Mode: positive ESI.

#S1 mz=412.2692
  {"mz": 57.071, "int": 99} (C4H9+)
  {"mz": 74.097, "int": 999} (C4H12N+)
  {"mz": 89.060, "int": 41}
  {"mz": 105.034, "int": 236} (C7H5O+)
  {"mz": 136.062, "int": 354}
  {"mz": 245.069, "int": 83}
  {"mz": 263.080, "int": 61}
Assignment: Ion formula probably C22H38NO6+. Another ion of the same compound would help confirm this. Confidence 0.88. Elutes at 208 s.

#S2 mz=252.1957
  {"mz": 60.045, "int": 443} (C2H6NO+ (C13H20O lost))
  {"mz": 69.071, "int": 312} (C5H9+ (C10H17NO2 lost))
  {"mz": 81.070, "int": 271} (C6H9+ (C9H17NO2 lost))
  {"mz": 93.070, "int": 393} (C7H9+ (C8H17NO2 lost))
  {"mz": 94.065, "int": 174} (C6H8N+ (C9H18O2 lost))
  {"mz": 95.086, "int": 310} (C7H11+ (C8H15NO2 lost))
  {"mz": 99.045, "int": 122} (C5H7O2+ (C10H19N lost))
  {"mz": 105.070, "int": 111} (C8H9+ (C7H17NO2 lost))
  {"mz": 107.086, "int": 322} (C8H11+ (C7H15NO2 lost))
  {"mz": 109.101, "int": 170} (C8H13+ (C7H13NO2 lost))
  {"mz": 119.086, "int": 211} (C9H11+ (C6H15NO2 lost))
  {"mz": 121.065, "int": 99} (C8H9O+ (C7H17NO lost))
  {"mz": 121.101, "int": 238}
  {"mz": 133.101, "int": 312}
  {"mz": 135.081, "int": 118} (C9H11O+ (C6H15NO lost))
  {"mz": 135.117, "int": 685}
  {"mz": 147.116, "int": 96}
  {"mz": 175.148, "int": 192} (C13H19+ (C2H7NO2 lost))
  {"mz": 177.163, "int": 118} (C13H21+ (C2H5NO2 lost))
  {"mz": 192.175, "int": 187} (C13H22N+ (C2H4O2 lost))
  {"mz": 205.102, "int": 147}
  {"mz": 211.081, "int": 111}
  {"mz": 217.130, "int": 186}
  {"mz": 229.092, "int": 285}
  {"mz": 247.103, "int": 234}
  {"mz": 249.091, "int": 999}
  {"mz": 250.095, "int": 103}
  {"mz": 252.196, "int": 311} (precursor)
Assignment: The ion is C15H26NO2+. Confidence 0.98. Elutes at 208 s.

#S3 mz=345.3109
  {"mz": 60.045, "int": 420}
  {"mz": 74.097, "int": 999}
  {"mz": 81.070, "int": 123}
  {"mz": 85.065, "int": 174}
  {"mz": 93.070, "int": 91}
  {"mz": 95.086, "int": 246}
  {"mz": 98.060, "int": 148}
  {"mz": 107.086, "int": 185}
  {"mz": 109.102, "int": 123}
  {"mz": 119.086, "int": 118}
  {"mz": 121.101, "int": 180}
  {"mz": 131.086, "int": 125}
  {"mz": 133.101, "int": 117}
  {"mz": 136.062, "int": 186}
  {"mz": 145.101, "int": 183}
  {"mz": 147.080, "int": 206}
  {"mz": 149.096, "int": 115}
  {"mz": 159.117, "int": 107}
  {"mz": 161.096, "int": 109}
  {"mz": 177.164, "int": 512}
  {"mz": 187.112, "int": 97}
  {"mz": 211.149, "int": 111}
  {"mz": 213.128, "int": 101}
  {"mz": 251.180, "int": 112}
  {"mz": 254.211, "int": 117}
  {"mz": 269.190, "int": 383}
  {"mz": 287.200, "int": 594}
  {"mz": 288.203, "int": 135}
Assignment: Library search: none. Formula: undetermined. Low-mass fragments fit 119.086 C9H11+, 109.102 C8H13+, 107.086 C8H11+, 98.060 C5H8NO+, 95.086 C7H11+, 85.065 C5H9O+, 81.070 C6H9+. Elutes at 207 s.

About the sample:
Source given for the study: environmental samples
Acquired on: Q Exactive HF
Preparation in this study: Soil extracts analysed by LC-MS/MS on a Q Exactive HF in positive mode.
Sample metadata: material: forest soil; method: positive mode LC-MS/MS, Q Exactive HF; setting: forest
Title: Tuebingen Forest Soil Meta-Metabolome
